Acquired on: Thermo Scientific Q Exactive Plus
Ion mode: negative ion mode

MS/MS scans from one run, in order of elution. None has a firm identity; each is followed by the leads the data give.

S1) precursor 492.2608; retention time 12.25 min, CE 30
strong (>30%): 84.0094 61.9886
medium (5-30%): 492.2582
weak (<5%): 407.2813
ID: Tentative formulas, best first: C26H38NO8- (score 0.89, explains 75%). The spectrum may be mixed.

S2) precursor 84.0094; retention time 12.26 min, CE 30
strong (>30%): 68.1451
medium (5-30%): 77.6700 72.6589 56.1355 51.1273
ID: Ion formula probably C3H2NO2-. A better scan would help confirm this. Some main peaks are unassigned, so the spectrum may be mixed.

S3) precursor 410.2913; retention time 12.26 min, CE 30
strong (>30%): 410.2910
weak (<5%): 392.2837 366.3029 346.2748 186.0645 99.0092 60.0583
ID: Ion formula probably C23H40NO5-. Estimated probability 0.72.
Assigned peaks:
- m/z 410.2910 C23H40NO5- (precursor)
- m/z 346.2748 C22H36NO2- loss of CH2O2 + H2O
- m/z 99.0092 C4H3O3-

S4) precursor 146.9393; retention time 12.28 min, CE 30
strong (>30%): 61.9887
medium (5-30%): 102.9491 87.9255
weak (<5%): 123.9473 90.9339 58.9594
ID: Reads as inorganic or metal-containing ion. A better scan would help confirm this. Estimated probability 0.68. The spectrum may be mixed.

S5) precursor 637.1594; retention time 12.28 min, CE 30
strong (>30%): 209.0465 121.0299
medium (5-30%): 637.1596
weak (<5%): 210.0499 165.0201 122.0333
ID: [M-H]- of C32H30O14; best candidate, uncertain: O=C(OCCO)c1ccc(C(=O)OCCOC(=O)c2ccc(C(=O)OCCOC(=O)c3ccc(C(=O)OCCO)cc3)cc2)cc1. Estimated probability 0.68.
Ranked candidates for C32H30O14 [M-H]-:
- 0.68 O=C(OCCO)c1ccc(C(=O)OCCOC(=O)c2ccc(C(=O)OCCOC(=O)c3ccc(C(=O)OCCO)cc3)cc2)cc1
- 0.05 O=C(OCCO)c1cccc(C(=O)OCCOC(=O)c2ccc(C(=O)OCCOC(=O)c3cccc(C(=O)OCCO)c3)cc2)c1
- 0.27 other
Assigned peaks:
- m/z 637.1596 C32H29O14- (precursor)
- m/z 209.0465 C10H9O5-
- m/z 121.0299 C7H5O2-

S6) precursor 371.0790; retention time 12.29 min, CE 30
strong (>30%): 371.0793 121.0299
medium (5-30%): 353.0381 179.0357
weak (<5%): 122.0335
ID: Likely formula C19H16O8 ([M-H]-, ion C19H15O8-). Estimated probability 0.85.
Assigned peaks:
- m/z 371.0793 C19H15O8- (precursor)
- m/z 179.0357 C9H7O4-
- m/z 121.0299 C7H5O2-

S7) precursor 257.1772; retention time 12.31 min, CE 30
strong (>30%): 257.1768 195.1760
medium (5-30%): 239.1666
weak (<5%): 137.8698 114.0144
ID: Likely formula C14H26O4 ([M-H]-, ion C14H25O4-). A better scan would help confirm this. Estimated probability 0.91.
Assigned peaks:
- m/z 257.1768 C14H25O4- (precursor)
- m/z 195.1760 C13H23O- loss of CH2O3

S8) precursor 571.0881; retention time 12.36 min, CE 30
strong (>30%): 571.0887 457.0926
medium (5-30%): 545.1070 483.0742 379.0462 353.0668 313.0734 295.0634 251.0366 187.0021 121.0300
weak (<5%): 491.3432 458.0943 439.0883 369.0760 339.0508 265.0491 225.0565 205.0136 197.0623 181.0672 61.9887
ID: Likely formula C28H22O12 ([M+Na-2H]-, ion C28H20NaO12-). This ion alone may not settle the call. Estimated probability 0.82.
Assigned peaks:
- m/z 571.0887 C28H20NaO12- (precursor)
- m/z 457.0926 C26H17O8-
- m/z 379.0462 C20H11O8-
- m/z 369.0760 C23H13O5-
- m/z 353.0668 C19H13O7-
- m/z 339.0508 C18H11O7-
- m/z 265.0491 C14H10NaO4-
- m/z 225.0565 C14H9O3-
- m/z 121.0300 C7H5O2-
